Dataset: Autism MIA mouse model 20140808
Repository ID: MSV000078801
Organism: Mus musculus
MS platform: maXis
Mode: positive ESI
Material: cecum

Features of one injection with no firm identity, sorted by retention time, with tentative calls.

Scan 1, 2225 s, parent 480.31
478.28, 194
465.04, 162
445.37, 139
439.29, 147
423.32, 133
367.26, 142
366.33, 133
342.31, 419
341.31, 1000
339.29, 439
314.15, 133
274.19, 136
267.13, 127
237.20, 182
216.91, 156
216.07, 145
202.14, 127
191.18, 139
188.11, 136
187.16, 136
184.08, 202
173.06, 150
Best ion formula, uncertain: C23H47NO7P+. Estimated probability 0.54.

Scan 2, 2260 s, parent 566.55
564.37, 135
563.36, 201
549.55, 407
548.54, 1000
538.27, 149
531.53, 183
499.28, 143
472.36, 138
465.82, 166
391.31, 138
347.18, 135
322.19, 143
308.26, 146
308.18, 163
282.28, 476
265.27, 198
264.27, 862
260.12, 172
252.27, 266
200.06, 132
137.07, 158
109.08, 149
Likely formula C36H71NO3 ([M+H]+, ion C36H72NO3+).

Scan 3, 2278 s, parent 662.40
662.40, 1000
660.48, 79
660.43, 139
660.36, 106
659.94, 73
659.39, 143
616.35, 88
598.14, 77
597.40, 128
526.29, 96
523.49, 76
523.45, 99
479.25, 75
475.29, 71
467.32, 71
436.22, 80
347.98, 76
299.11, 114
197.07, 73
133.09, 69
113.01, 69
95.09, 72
Best ion formula, uncertain: C33H57N3NaO9+. Estimated probability 0.61.

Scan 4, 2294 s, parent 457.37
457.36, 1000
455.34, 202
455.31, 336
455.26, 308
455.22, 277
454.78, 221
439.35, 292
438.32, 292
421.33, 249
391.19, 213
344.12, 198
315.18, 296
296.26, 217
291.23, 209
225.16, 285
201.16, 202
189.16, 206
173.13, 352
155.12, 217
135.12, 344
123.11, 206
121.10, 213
Best ion formula, uncertain: C30H49O3+.

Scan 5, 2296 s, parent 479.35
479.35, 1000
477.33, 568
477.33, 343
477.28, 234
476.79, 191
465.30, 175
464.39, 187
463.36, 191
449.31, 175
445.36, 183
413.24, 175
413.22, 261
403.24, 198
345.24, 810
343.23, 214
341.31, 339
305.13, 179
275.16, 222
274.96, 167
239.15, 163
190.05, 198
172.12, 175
Best ion formula, uncertain: C30H48NaO3+. This ion alone may not settle the call.

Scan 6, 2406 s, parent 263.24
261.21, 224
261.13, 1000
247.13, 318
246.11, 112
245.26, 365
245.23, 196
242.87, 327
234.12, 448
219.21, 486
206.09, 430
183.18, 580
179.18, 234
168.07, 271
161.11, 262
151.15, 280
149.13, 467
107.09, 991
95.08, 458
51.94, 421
Best ion formula, uncertain: C18H31O+. Possibly formed in the source.

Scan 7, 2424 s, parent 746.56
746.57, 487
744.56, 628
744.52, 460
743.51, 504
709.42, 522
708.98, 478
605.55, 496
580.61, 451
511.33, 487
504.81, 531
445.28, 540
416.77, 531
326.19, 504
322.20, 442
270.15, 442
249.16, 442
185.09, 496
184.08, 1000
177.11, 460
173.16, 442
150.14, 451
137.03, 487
Best ion formula, uncertain: C41H81NO8P+.

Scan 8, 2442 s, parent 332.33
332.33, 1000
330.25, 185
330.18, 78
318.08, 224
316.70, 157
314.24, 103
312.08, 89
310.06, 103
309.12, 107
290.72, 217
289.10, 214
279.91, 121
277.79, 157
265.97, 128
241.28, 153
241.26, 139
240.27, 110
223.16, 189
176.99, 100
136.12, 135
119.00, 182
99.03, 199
Best ion formula, uncertain: C23H42N+. A better scan would help confirm this.
